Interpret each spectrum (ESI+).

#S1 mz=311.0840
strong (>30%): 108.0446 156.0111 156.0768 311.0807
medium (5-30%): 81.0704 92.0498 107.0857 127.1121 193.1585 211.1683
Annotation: Fragments with one fitting formula: 107.0857 C8H11+, 92.0498 C6H6N+, 81.0704 C6H9+. It comes off at 249 s.

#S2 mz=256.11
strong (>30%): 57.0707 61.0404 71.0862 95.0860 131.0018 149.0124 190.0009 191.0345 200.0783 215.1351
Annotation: Fragments with one fitting formula: 95.0860 C7H11+, 71.0862 C5H11+, 57.0707 C4H9+. It comes off at 477 s.

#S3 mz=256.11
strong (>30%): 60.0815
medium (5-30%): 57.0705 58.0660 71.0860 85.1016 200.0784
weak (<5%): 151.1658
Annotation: Fragments with one fitting formula: 85.1016 C6H13+, 71.0860 C5H11+, 60.0815 C3H10N+, 58.0660 C3H8N+, 57.0705 C4H9+. It comes off at 386 s.

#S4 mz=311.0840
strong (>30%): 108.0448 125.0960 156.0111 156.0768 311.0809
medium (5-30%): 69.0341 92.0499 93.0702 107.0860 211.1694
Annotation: Fragments with one fitting formula: 107.0860 C8H11+, 93.0702 C7H9+, 92.0499 C6H6N+, 69.0341 C4H5O+. It comes off at 258 s.

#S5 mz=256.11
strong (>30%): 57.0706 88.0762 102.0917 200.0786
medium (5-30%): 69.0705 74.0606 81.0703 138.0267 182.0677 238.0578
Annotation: Fragments with one fitting formula: 88.0762 C4H10NO+, 81.0703 C6H9+, 74.0606 C3H8NO+, 69.0705 C5H9+, 57.0706 C4H9+. It comes off at 471 s.

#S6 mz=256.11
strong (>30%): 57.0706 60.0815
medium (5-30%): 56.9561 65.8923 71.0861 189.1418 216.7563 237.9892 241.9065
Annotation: Fragments with one fitting formula: 71.0861 C5H11+, 60.0815 C3H10N+, 57.0706 C4H9+. It comes off at 387 s.

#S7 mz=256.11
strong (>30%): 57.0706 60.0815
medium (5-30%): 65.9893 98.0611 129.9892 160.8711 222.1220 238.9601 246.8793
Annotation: Fragments with one fitting formula: 98.0611 C5H8NO+, 60.0815 C3H10N+, 57.0706 C4H9+. It comes off at 393 s.

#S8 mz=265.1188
strong (>30%): 84.0449 91.0547 130.0500
medium (5-30%): 69.9299 81.0705 95.0859 136.0758 232.2374 246.2343 265.1150
Annotation: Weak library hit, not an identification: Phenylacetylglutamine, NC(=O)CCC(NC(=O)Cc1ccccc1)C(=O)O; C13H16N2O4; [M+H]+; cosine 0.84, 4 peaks. Fragments with one fitting formula: 130.0500 C5H8NO3+, 95.0859 C7H11+, 91.0547 C7H7+, 84.0449 C4H6NO+, 81.0705 C6H9+. Often a marker: 91.0547 (benzyl or tropylium), 84.0449 (glutamate or glutamine fragment); isomers are possible. It comes off at 310 s.

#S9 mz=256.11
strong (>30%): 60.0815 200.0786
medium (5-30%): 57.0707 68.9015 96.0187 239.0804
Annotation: Fragments with one fitting formula: 96.0187 C3H2N3O+, 60.0815 C3H10N+, 57.0707 C4H9+. It comes off at 392 s.

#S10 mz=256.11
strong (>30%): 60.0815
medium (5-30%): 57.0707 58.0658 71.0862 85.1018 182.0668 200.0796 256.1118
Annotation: Fragments with one fitting formula: 85.1018 C6H13+, 71.0862 C5H11+, 60.0815 C3H10N+, 58.0658 C3H8N+, 57.0707 C4H9+. It comes off at 389 s.

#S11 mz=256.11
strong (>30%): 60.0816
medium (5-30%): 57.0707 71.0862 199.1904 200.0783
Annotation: Fragments with one fitting formula: 71.0862 C5H11+, 60.0816 C3H10N+, 57.0707 C4H9+. It comes off at 391 s.

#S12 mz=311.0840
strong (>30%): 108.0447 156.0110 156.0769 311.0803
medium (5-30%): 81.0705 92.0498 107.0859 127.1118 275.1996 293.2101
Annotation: Fragments with one fitting formula: 107.0859 C8H11+, 92.0498 C6H6N+, 81.0705 C6H9+. It comes off at 248 s.

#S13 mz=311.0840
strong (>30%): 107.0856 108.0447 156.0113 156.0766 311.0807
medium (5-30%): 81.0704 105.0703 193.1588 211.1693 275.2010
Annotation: Fragments with one fitting formula: 107.0856 C8H11+, 105.0703 C8H9+, 81.0704 C6H9+. It comes off at 255 s.

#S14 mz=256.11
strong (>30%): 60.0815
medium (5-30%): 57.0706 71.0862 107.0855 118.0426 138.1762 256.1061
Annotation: Fragments with one fitting formula: 107.0855 C8H11+, 71.0862 C5H11+, 60.0815 C3H10N+, 57.0706 C4H9+. It comes off at 382 s.

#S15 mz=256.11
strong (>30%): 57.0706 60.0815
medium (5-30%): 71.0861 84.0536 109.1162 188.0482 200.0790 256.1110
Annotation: Fragments with one fitting formula: 71.0861 C5H11+, 60.0815 C3H10N+, 57.0706 C4H9+. It comes off at 389 s.

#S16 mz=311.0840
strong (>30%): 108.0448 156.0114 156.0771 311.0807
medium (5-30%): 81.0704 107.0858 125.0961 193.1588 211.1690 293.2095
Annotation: Fragments with one fitting formula: 107.0858 C8H11+, 81.0704 C6H9+. It comes off at 256 s.

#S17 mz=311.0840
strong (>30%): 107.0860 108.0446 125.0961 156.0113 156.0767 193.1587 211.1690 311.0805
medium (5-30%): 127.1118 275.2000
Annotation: Fragments with one fitting formula: 107.0860 C8H11+. It comes off at 254 s.

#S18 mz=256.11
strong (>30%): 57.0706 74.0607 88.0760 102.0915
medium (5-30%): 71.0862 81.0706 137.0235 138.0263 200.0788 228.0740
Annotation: Fragments with one fitting formula: 88.0760 C4H10NO+, 81.0706 C6H9+, 74.0607 C3H8NO+, 71.0862 C5H11+, 57.0706 C4H9+. It comes off at 471 s.

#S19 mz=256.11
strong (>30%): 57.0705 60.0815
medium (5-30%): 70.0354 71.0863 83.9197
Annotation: Fragments with one fitting formula: 71.0863 C5H11+, 60.0815 C3H10N+, 57.0705 C4H9+. It comes off at 390 s.

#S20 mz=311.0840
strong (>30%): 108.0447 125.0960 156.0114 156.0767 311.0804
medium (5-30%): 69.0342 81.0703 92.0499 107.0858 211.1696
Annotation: Fragments with one fitting formula: 107.0858 C8H11+, 92.0499 C6H6N+, 81.0703 C6H9+, 69.0342 C4H5O+. It comes off at 252 s.

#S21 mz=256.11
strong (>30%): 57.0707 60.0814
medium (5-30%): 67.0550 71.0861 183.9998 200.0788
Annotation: Fragments with one fitting formula: 71.0861 C5H11+, 67.0550 C5H7+, 60.0814 C3H10N+, 57.0707 C4H9+. It comes off at 381 s.

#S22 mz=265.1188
strong (>30%): 84.0449 91.0547 130.0500
medium (5-30%): 81.0703 95.0861 105.0701 109.0651 129.0658 136.0756 145.0652
Annotation: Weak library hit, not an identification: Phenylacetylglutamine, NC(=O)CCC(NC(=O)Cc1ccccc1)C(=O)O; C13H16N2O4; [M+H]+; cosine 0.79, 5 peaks. Fragments with one fitting formula: 130.0500 C5H8NO3+, 129.0658 C5H9N2O2+, 105.0701 C8H9+, 95.0861 C7H11+, 91.0547 C7H7+, 84.0449 C4H6NO+, 81.0703 C6H9+. Often a marker: 91.0547 (benzyl or tropylium), 84.0449 (glutamate or glutamine fragment); isomers are possible. It comes off at 261 s.

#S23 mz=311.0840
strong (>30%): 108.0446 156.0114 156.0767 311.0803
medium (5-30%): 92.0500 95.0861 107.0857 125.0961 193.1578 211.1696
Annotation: Fragments with one fitting formula: 107.0857 C8H11+, 95.0861 C7H11+, 92.0500 C6H6N+. It comes off at 253 s.

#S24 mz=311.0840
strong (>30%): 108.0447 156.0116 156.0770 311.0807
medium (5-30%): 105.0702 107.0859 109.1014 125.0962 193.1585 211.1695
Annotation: Fragments with one fitting formula: 109.1014 C8H13+, 107.0859 C8H11+, 105.0702 C8H9+. It comes off at 250 s.

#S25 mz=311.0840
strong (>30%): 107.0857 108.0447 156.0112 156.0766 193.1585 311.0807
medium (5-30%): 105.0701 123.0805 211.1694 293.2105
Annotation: Fragments with one fitting formula: 107.0857 C8H11+, 105.0701 C8H9+. It comes off at 255 s.

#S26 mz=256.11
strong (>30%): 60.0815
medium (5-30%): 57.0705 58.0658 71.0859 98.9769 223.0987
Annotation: Fragments with one fitting formula: 71.0859 C5H11+, 60.0815 C3H10N+, 58.0658 C3H8N+, 57.0705 C4H9+. It comes off at 387 s.

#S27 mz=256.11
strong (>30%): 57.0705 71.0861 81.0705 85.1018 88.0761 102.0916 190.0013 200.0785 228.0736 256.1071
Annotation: Fragments with one fitting formula: 88.0761 C4H10NO+, 85.1018 C6H13+, 81.0705 C6H9+, 71.0861 C5H11+, 57.0705 C4H9+. It comes off at 472 s.

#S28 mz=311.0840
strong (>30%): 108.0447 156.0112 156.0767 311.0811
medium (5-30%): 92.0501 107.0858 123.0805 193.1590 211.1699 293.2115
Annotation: Fragments with one fitting formula: 107.0858 C8H11+, 92.0501 C6H6N+. It comes off at 250 s.

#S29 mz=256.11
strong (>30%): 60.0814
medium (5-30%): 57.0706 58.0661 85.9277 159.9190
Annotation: Fragments with one fitting formula: 60.0814 C3H10N+, 58.0661 C3H8N+, 57.0706 C4H9+. It comes off at 391 s.

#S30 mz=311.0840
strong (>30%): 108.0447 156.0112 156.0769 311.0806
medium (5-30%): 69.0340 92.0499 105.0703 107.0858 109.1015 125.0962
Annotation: Fragments with one fitting formula: 109.1015 C8H13+, 107.0858 C8H11+, 105.0703 C8H9+, 92.0499 C6H6N+. It comes off at 252 s.

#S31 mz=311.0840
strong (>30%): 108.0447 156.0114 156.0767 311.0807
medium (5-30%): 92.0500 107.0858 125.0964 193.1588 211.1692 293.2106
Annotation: Fragments with one fitting formula: 107.0858 C8H11+, 92.0500 C6H6N+. It comes off at 251 s.

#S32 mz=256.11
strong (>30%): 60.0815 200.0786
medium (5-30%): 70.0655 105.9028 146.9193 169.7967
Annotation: Fragments with one fitting formula: 70.0655 C4H8N+, 60.0815 C3H10N+. Often a marker: 70.0655 (proline immonium); isomers are possible. It comes off at 394 s.

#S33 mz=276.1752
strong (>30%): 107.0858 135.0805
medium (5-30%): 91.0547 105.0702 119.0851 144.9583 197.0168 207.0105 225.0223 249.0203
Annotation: Fragments with one fitting formula: 105.0702 C8H9+, 91.0547 C7H7+. It comes off at 346 s.

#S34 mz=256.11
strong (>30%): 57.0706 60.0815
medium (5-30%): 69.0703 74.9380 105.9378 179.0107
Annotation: Fragments with one fitting formula: 69.0703 C5H9+, 60.0815 C3H10N+, 57.0706 C4H9+. It comes off at 388 s.

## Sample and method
Acquired on: Q Exactive Plus
Preparation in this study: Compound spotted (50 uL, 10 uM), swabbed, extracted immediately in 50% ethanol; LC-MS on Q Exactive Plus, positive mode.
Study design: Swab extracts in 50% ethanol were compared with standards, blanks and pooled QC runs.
Method: positive mode, Q Exactive Plus
Run type: pooled QC
Data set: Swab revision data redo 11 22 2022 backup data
